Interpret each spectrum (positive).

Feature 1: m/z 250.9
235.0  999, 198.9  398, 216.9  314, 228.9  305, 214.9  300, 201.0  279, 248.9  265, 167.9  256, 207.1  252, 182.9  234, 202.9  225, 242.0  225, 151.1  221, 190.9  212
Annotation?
Likely inorganic or metal-containing ion. tR 1601 s.

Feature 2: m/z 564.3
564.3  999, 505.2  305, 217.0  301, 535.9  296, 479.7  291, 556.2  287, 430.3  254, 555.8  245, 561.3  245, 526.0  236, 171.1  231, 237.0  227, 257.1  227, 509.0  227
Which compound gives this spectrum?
Likely the lipid LPC 20:5 (C28H48NO7P, [M+Na]+). tR 1680 s.

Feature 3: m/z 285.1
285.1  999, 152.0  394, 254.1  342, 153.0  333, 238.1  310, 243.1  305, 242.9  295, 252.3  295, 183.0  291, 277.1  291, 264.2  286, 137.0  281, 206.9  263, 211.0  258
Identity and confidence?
Tentative composition C16H13O5+. tR 1680 s.

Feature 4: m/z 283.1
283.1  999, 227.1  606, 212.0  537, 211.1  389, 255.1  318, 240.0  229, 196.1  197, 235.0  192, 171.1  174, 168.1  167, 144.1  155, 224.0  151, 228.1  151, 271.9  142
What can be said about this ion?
Tentative composition C16H11O5+. tR 1694 s.

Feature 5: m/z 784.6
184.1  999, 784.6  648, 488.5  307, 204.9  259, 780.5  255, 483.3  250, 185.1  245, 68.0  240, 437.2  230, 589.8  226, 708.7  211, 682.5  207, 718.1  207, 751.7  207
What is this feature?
Tentative composition C44H83NO8P+. tR 1723 s.

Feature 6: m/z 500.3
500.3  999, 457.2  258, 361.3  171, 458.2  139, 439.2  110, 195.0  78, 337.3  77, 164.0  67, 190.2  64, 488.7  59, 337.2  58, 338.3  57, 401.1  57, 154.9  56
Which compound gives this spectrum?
A weak lead: LPE 18:2, C23H44NO7P, [M+Na]+. tR 1825 s.

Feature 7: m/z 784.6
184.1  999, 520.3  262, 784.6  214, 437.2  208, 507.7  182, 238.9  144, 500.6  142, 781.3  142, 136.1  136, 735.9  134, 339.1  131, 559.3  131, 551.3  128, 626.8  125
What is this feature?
Likely formula C44H82NO8P ([M+H]+, ion C44H83NO8P+). tR 1835 s.

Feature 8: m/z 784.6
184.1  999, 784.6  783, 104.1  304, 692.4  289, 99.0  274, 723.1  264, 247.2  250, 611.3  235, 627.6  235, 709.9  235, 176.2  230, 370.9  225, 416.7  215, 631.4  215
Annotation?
Tentative composition C44H83NO8P+. tR 1865 s.

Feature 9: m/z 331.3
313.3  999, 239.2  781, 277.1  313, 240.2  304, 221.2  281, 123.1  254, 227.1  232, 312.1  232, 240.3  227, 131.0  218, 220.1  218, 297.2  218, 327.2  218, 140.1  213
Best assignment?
Tentative composition C19H39O4+. tR 1877 s.

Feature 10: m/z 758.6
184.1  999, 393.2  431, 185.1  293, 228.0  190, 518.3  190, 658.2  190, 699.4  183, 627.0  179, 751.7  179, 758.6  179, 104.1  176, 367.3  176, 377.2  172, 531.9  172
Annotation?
Tentative composition C42H81NO8P+. tR 1880 s.

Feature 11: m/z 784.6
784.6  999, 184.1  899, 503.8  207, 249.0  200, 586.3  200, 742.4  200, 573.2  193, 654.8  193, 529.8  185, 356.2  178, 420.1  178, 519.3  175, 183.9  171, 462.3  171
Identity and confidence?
A weak lead: PC 36:3, C44H83NO8P, [M]+. tR 1932 s.

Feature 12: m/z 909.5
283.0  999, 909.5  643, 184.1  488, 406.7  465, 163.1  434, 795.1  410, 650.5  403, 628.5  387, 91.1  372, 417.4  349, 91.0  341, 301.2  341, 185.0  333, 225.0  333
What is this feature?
Tentative composition C47H83NaO13P+. tR 2020 s.

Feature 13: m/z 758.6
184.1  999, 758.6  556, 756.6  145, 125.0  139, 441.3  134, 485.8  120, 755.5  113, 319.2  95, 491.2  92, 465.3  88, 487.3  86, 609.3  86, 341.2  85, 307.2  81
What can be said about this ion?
Likely the lipid PC 34:2 (C42H80NO8P, [M+H]+). tR 2033 s.

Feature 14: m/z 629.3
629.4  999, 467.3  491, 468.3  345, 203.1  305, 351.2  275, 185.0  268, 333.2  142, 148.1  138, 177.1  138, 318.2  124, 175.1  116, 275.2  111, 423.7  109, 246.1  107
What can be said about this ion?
Tentative composition C30H54NaO12+. tR 2066 s.

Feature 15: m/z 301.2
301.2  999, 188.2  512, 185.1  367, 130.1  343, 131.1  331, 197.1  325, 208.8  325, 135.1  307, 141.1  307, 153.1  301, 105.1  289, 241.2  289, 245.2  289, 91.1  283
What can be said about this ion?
Tentative composition C20H29O2+. tR 2108 s.

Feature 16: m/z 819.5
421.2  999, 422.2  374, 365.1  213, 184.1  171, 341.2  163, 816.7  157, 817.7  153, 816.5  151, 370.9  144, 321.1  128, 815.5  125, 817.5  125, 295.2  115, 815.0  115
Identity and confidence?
Tentatively Tri(butoxyethyl)phosphate, CCCCOCCOP(=O)(OCCOCCCC)OCCOCCCC (C18H39O7P, [2M+Na]+). Another ion of the same compound would help confirm this. tR 2115 s.

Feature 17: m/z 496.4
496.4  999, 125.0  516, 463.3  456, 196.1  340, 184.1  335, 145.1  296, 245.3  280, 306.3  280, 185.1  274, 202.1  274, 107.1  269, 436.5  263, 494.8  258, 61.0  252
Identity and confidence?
Tentative composition C25H55NO6P+. This spectrum alone may not be enough to confirm it. tR 2127 s.

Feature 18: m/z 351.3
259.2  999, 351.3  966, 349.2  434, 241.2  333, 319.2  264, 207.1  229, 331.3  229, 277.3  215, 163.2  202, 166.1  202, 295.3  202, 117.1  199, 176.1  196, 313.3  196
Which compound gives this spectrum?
Tentative composition C21H35O4+. tR 2133 s.

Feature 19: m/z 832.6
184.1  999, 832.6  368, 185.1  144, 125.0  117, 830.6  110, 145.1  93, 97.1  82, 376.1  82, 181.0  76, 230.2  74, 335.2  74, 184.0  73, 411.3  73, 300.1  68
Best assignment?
Tentative composition C44H83NO11P+. tR 2143 s.
Ranked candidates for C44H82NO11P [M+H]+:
  p-isopgf2-pc, CCCCCCCCCCCCCCCC(=O)OCC(COP(=O)([O-])OCC[N+](C)(C)C)OC(=O)CCCC=CCC1C(O)CC(O)C1C=CC(O)CCCCC: 20%
  other: 80%

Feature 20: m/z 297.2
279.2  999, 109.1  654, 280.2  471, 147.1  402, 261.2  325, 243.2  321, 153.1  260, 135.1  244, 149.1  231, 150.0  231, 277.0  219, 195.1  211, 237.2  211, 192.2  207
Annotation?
The ion is C18H33O3+. tR 2161 s.

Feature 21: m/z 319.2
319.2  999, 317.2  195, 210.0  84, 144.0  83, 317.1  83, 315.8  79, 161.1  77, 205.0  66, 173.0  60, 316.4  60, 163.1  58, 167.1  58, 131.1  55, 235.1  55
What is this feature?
The ion is C18H32NaO3+. Another ion of the same compound would help confirm this. tR 2164 s.

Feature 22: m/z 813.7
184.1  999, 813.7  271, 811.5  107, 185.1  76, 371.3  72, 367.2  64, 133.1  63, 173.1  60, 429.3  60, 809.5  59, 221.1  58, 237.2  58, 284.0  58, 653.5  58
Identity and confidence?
Likely the lipid SM 42:2;O2 (C47H93N2O6P, [M+H]+). tR 2193 s.

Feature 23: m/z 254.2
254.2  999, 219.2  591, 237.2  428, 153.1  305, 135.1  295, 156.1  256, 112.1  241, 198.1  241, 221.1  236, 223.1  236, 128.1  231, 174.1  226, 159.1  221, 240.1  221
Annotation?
Tentative composition C16H32NO+. tR 2257 s.

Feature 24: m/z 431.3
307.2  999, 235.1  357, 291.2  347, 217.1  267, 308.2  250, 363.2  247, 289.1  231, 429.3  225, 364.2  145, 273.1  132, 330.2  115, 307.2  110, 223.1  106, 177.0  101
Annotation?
Tentative composition C26H39O5+. tR 2301 s.

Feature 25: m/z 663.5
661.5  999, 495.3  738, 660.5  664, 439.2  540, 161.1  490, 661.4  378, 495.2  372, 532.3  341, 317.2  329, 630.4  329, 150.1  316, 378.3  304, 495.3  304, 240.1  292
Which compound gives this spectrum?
Tentative composition C42H64O4P+. tR 2316 s.

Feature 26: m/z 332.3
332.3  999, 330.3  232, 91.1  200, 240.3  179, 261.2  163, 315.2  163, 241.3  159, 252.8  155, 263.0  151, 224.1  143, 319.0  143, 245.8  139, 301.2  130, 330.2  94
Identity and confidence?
Tentative composition C23H42N+. tR 2317 s.

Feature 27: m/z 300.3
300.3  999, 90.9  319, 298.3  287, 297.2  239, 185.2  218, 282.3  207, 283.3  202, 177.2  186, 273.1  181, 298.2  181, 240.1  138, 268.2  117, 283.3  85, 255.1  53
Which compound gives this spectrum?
Tentative composition C18H38NO2+. tR 2344 s.

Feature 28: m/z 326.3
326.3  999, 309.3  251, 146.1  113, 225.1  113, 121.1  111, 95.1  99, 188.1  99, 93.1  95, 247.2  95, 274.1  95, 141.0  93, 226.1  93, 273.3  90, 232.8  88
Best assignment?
Tentative composition C20H40NO2+. tR 2375 s.

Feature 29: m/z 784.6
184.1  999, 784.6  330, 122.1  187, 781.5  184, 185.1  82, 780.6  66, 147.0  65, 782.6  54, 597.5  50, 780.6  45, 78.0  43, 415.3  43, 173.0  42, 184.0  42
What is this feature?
Tentative composition C44H83NO8P+. tR 2397 s.

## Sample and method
Mass spectrometer: maXis
Run type: medium control
Material: plant feed
Dose: 10 mg per 100 uL
Project: Autism MIA mouse model 20140808
Keywords: proteomics
